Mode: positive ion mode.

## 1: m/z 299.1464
(299.146, 100) [precursor]
(81.070, 18) [C6H9+]
(57.070, 16) [C4H9+]
(71.086, 14) [C5H11+]
(69.070, 12) [C5H9+]
(141.127, 12) [C9H17O+ (loss of C4H7NaO5)]
(83.086, 12) [C6H11+]
(97.101, 12) [C7H13+]
(95.086, 11) [C7H11+]
(109.101, 10) [C8H13+ (loss of C5H11NaO6)]
Annotation: C13H24NaO6+; most likely C13H24O6 as [M+Na]+. No structure assigned. (p = 0.79). Observed at 1.2 min.

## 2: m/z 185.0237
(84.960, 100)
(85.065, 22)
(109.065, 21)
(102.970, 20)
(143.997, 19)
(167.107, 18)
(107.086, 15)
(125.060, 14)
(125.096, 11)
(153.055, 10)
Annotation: Probably not a sample metabolite as such: calcium adduct ion, CaC6H8N3Na+. (p = 0.73). Observed at 1.2 min.

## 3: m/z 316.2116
(316.212, 100) [precursor]
(216.123, 87) [C10H18NO4+ (loss of C6H12O)]
(159.066, 24) [C7H11O4+ (loss of C9H19NO)]
(141.091, 20) [C8H13O2+ (loss of C8H17NO3)]
(176.092, 20) [C7H14NO4+ (loss of C9H16O)]
(165.055, 18) [C9H9O3+ (loss of C7H21NO2)]
(99.044, 12) [C5H7O2+]
(85.065, 6) [C5H9O+]
(102.091, 6) [C5H12NO+]
(187.112, 5) [C13H15O+ (loss of C3H15NO4)]
Annotation: Tentatively COC(=O)CCC(=O)OCCN1C(C)(C)CC(O)CC1(C)C (C16H29NO5, [M+H]+). (p = 0.61). Observed at 1.2 min.
Ranked candidates for C16H29NO5 [M+H]+: COC(=O)CCC(=O)OCCN1C(C)(C)CC(O)CC1(C)C: 0.61; C=C(CC(=O)OC)OOCCN1C(C)(C)CC(O)CC1(C)C: 0.06; COC(=O)CCC(=O)OCCN1C(C)(C)CCC(O)C1(C)C: 0.03; something else: 0.30

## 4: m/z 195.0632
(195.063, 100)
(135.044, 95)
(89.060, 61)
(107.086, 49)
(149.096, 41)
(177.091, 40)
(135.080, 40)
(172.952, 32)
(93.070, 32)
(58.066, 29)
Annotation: Low-mass fragments fit 93.070 C7H9+, 89.060 C4H9O2+, 58.066 C3H8N+. Observed at 1.2 min.

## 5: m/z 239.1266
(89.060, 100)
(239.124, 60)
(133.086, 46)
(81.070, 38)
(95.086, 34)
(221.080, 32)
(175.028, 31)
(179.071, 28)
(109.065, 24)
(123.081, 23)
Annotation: Low-mass fragments fit 95.086 C7H11+, 89.060 C4H9O2+, 81.070 C6H9+. Observed at 1.2 min.

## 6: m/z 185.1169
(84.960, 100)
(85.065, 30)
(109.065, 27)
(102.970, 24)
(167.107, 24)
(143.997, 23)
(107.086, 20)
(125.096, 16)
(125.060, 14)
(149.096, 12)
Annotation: C10H17O3+; most likely C10H16O3 as [M+H]+. No structure assigned. Some main peaks are unassigned, so the spectrum may be mixed. Observed at 1.2 min.

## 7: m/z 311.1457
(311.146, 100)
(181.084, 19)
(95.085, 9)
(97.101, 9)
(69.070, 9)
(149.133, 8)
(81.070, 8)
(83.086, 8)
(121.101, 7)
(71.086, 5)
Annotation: Low-mass fragments fit 149.133 C11H17+, 97.101 C7H13+, 95.085 C7H11+, 83.086 C6H11+, 81.070 C6H9+, 71.086 C5H11+, 69.070 C5H9+. Observed at 1.2 min.

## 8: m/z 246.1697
(183.102, 100) [C10H15O3+ (loss of C2H9NO)]
(211.097, 37)
(137.060, 31)
(229.038, 30)
(104.107, 30)
(165.091, 29) [C10H13O2+ (loss of C2H11NO2)]
(201.043, 26)
(151.075, 26) [C9H11O2+ (loss of C3H13NO2)]
(81.070, 26) [C6H9+ (loss of C6H15NO4)]
(99.044, 24) [C5H7O2+ (loss of C7H17NO2)]
Annotation: Best ion formula, uncertain: C12H24NO4+. (p = 0.88). Observed at 1.3 min.

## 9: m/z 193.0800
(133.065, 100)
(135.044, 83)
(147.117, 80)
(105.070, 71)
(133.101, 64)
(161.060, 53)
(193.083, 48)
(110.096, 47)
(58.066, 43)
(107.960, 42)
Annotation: Low-mass fragments fit 105.070 C8H9+. Observed at 1.3 min.

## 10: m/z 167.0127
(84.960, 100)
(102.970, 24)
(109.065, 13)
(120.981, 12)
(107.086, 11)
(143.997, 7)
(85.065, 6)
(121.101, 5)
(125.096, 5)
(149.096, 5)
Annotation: Likely inorganic or metal-containing ion. (p = 0.80). Observed at 1.3 min.

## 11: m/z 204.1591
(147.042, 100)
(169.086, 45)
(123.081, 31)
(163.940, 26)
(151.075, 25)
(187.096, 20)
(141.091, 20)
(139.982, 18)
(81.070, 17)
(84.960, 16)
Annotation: C10H22NO3+; most likely C10H18O3 as [M+NH4]+. No structure assigned. Some main peaks are unassigned, so the spectrum may be mixed. Observed at 1.3 min.

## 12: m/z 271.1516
(271.151, 100) [precursor]
(229.039, 13)
(95.085, 10) [C7H11+ (loss of C5H13NaO5)]
(84.960, 9)
(192.910, 7)
(81.070, 7) [C6H9+ (loss of C6H15NaO5)]
(109.101, 7) [C8H13+ (loss of C4H11NaO5)]
(247.048, 7)
(69.070, 7) [C5H9+]
(248.899, 6)
Annotation: Best ion formula, uncertain: C12H24NaO5+. (p = 0.66). Observed at 1.3 min.

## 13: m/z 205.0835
(205.083, 100) [precursor]
(147.042, 97) [C7H8NaO2+ (loss of C3H6O)]
(137.060, 16) [C8H9O2+ (loss of C2H5NaO)]
(169.086, 13) [C9H13O3+ (loss of CHNa)]
(163.940, 12)
(123.080, 11)
(141.090, 9) [C8H13O2+ (loss of C2HNaO)]
(146.961, 8)
(181.951, 7)
(128.950, 7)
Annotation: Best ion formula, uncertain: C10H14NaO3+. (p = 0.78). Observed at 1.3 min.

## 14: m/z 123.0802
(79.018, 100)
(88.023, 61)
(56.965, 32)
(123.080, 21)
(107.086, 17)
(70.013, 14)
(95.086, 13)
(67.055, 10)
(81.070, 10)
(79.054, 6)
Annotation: C8H11O+; most likely C8H10O as [M+H]+. No structure assigned. Observed at 1.3 min.

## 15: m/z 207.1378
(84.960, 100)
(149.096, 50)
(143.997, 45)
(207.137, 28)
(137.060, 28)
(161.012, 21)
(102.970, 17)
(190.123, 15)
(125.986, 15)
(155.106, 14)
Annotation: The ion is C13H19O2+. A better scan would help confirm this. Some main peaks are unassigned, so the spectrum may be mixed. Observed at 1.3 min.

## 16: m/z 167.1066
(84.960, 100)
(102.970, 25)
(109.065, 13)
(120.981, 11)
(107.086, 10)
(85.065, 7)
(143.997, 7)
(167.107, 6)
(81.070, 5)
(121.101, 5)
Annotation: C10H15O2+; most likely C10H14O2 as [M+H]+. No structure assigned. Some main peaks are unassigned, so the spectrum may be mixed. Observed at 1.3 min.

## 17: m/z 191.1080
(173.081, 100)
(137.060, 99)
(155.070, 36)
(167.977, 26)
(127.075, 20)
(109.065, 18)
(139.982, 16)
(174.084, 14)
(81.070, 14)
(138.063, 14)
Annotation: C12H15O2+; most likely C12H14O2 as [M+H]+. No structure assigned. Some main peaks are unassigned, so the spectrum may be mixed. Observed at 1.3 min.

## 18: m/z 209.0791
(84.960, 100)
(149.096, 40)
(209.079, 36) [precursor]
(59.050, 36) [C3H7O+ (loss of C8H6O3)]
(143.997, 35)
(155.107, 35)
(103.075, 32)
(149.060, 28) [C9H9O2+ (loss of C2H4O2)]
(107.085, 28) [C8H11+ (loss of C3H2O4)]
(151.075, 27) [C9H11O2+ (loss of C2H2O2)]
Annotation: Best ion formula, uncertain: C11H13O4+. A better scan would help confirm this. (p = 0.55). Observed at 1.3 min.

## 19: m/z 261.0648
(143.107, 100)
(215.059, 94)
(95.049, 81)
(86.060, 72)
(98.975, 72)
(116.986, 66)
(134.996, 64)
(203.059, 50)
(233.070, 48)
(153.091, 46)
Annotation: Probably not a sample metabolite as such: calcium adduct ion, CaC9H17O6+. (p = 0.55). Observed at 1.3 min.

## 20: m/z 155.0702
(113.964, 100)
(81.070, 95) [C6H9+ (loss of C2H2O3)]
(111.044, 90) [C6H7O2+ (loss of C2H4O)]
(109.065, 78) [C7H9O+ (loss of CH2O2)]
(67.055, 78) [C5H7+ (loss of C3H4O3)]
(97.065, 71) [C6H9O+ (loss of C2H2O2)]
(95.049, 68) [C6H7O+ (loss of C2H4O2)]
(99.044, 57) [C5H7O2+ (loss of C3H4O)]
(72.937, 54)
(95.086, 54)
Annotation: The ion is C8H11O3+. (p = 1.00). Observed at 1.4 min.

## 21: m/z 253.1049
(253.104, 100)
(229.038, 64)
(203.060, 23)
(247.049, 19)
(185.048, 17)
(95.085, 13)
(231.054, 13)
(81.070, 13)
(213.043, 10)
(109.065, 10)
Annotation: Best ion formula, uncertain: C11H18NaO5+. Observed at 1.4 min.

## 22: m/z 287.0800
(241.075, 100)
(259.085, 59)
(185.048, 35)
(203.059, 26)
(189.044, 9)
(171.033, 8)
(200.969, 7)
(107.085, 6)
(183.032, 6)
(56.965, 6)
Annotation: Likely metal adduct ion. (p = 0.51). Observed at 1.4 min.

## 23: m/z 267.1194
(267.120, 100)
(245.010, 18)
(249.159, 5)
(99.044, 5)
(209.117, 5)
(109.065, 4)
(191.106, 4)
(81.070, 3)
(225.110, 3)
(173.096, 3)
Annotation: Neutral losses: C2H2O to 225.110. Low-mass fragments fit 81.070 C6H9+. Observed at 1.4 min.

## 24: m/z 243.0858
(155.070, 100) [C8H11O3+ (loss of C3H4O3)]
(95.049, 84) [C6H7O+ (loss of C5H8O5)]
(102.091, 82)
(181.049, 63) [C9H9O4+ (loss of C2H6O2)]
(140.047, 58) [C7H8O3+•]
(215.060, 51)
(207.138, 43)
(149.096, 43)
(109.065, 40) [C7H9O+ (loss of C4H6O5)]
(153.091, 36) [C9H13O2+ (loss of C2H2O4)]
Annotation: Tentatively 2,3-dihydroxy-1-(4-hydroxy-3,5-dimethoxyphenyl)propan-1-one, COc1cc(C(=O)C(O)CO)cc(OC)c1O (C11H14O6, [M+H]+). (p = 0.57). Observed at 1.4 min.
Ranked candidates for C11H14O6 [M+H]+: 2,3-dihydroxy-1-(4-hydroxy-3,5-dimethoxyphenyl)propan-1-one, COc1cc(C(=O)C(O)CO)cc(OC)c1O: 0.57; methyl 2-hydroxy-2-(4-hydroxy-3,5-dimethoxyphenyl)acetate, COC(=O)C(O)c1cc(OC)c(O)c(OC)c1: 0.03; something else: 0.40

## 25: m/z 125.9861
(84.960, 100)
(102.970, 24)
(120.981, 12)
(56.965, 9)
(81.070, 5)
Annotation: Probably not a sample metabolite as such: calcium adduct ion, CaC3H4NO2+. (p = 0.65). Observed at 1.4 min.

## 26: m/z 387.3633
(369.350, 100) [C27H45+ (loss of H2O)]
(135.117, 68) [C10H15+]
(109.101, 61) [C8H13+]
(95.085, 55) [C7H11+]
(161.133, 53) [C12H17+]
(147.117, 50) [C11H15+]
(81.070, 26) [C6H9+]
(140.068, 25)
(223.094, 25)
(133.101, 24)
Annotation: [M+H]+ of C27H46O; a weak lead is Cholesterol, CC(C)CCCC(C)C1CCC2C3CC=C4CC(O)CCC4(C)C3CCC12C or something close to it. (p = 0.51). Observed at 1.4 min.
Ranked candidates for C27H46O [M+H]+: Cholesterol, CC(C)CCCC(C)C1CCC2C3CC=C4CC(O)CCC4(C)C3CCC12C: 0.13; CC(C)CCCC(C)C1CC2C3CC=C4CC(O)CCC4(C)C3CCC2(C)C1: 0.04; CC(CCC(C)(C)C)C1CCC2C3CC=C4CC(O)CCC4(C)C3CCC12C: 0.04; something else: 0.79

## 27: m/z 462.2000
(129.055, 100) [C6H9O3+]
(265.143, 62) [C15H21O4+ (loss of C5H11NO7)]
(167.071, 39) [C9H11O3+]
(99.044, 30) [C5H7O2+]
(235.097, 30) [C13H15O4+]
(265.107, 29) [C14H17O5+ (loss of C6H15NO6)]
(81.034, 29) [C5H5O+]
(205.086, 22) [C12H13O3+]
(247.132, 18) [C15H19O3+]
(85.029, 18) [C4H5O2+]
Annotation: Best ion formula, uncertain: C20H32NO11+. A better scan would help confirm this. (p = 0.70). Observed at 1.4 min.

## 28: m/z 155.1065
(155.107, 100) [precursor]
(97.065, 98) [C6H9O+ (loss of C3H6O)]
(113.964, 82)
(99.044, 81) [C5H7O2+ (loss of C4H8)]
(81.070, 68) [C6H9+ (loss of C3H6O2)]
(95.086, 65) [C7H11+ (loss of C2H4O2)]
(109.065, 59) [C7H9O+ (loss of C2H6O)]
(111.044, 55) [C6H7O2+ (loss of C3H8)]
(72.937, 43)
(131.974, 43)
Annotation: C9H15O2+; most likely C9H14O2 as [M+H]+. No structure assigned. (p = 0.84). Observed at 1.4 min.

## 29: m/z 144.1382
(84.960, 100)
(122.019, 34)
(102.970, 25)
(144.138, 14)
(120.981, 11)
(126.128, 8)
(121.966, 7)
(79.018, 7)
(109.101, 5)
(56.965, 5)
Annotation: Best ion formula, uncertain: C8H18NO+. Some main peaks are unassigned, so the spectrum may be mixed. Observed at 1.4 min.

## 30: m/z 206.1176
(206.118, 100) [precursor]
(137.060, 60) [C8H9O2+ (loss of C4H7N)]
(123.080, 27)
(70.065, 19) [C4H8N+ (loss of C8H8O2)]
(151.076, 14) [C9H11O2+ (loss of C3H5N)]
(191.094, 9) [C11H13NO2+•]
(169.086, 9)
(149.096, 9) [C10H13O+ (loss of C2H3NO)]
(95.086, 8) [C7H11+ (loss of C5H5NO2)]
(81.070, 8) [C6H9+ (loss of C6H7NO2)]
Annotation: Best ion formula, uncertain: C12H16NO2+. (p = 0.81). Observed at 1.5 min.

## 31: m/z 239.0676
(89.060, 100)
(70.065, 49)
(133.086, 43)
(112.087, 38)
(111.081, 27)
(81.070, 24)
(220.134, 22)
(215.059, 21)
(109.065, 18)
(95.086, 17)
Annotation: Low-mass fragments fit 95.086 C7H11+, 89.060 C4H9O2+, 81.070 C6H9+, 70.065 C4H8N+. Observed at 1.5 min.

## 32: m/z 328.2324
(89.060, 100) [C4H9O2+]
(283.175, 81) [C12H27O7+ (loss of C2H7N)]
(133.086, 78)
(311.197, 25)
(177.113, 24) [C8H17O4+ (loss of C6H17NO3)]
(309.169, 8)
(239.150, 6) [C10H23O6+ (loss of C4H11NO)]
(99.044, 6) [C5H7O2+]
(135.081, 5) [C9H11O+ (loss of C5H23NO6)]
(95.086, 5) [C7H11+]
Annotation: Best ion formula, uncertain: C14H34NO7+. (p = 0.66). Observed at 1.5 min.
Ranked candidates for C14H30O7 [M+NH4]+: CCOCCOCCOCCOCCOCCOCCO: 0.19; CCC(O)COCCOCCOCCOCCOCCO: 0.08; something else: 0.73

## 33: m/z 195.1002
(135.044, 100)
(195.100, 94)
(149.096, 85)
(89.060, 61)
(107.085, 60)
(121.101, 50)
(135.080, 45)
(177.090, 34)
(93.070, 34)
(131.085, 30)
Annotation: Neutral losses: H2O to 177.090, C2H4O2 to 135.080, CH2O2 + H2O to 131.085. Low-mass fragments fit 131.085 C10H11+, 107.085 C8H11+, 93.070 C7H9+, 89.060 C4H9O2+. Observed at 1.5 min.

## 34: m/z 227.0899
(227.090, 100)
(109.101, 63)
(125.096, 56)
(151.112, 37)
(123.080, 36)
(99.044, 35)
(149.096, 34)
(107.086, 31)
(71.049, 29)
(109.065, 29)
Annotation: Low-mass fragments fit 109.101 C8H13+, 107.086 C8H11+, 71.049 C4H7O+. Observed at 1.5 min.

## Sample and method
Sample origin: Homo sapiens
MS platform: Q Exactive
Preparation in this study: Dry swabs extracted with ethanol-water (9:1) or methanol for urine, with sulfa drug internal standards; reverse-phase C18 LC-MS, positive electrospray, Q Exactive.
Method: C18 positive ESI, Q Exactive
Material: anal region
Clinical group: healthy
Extract: ethanol-water (9:1)
Dataset: Amerindians UrbanizationGradient
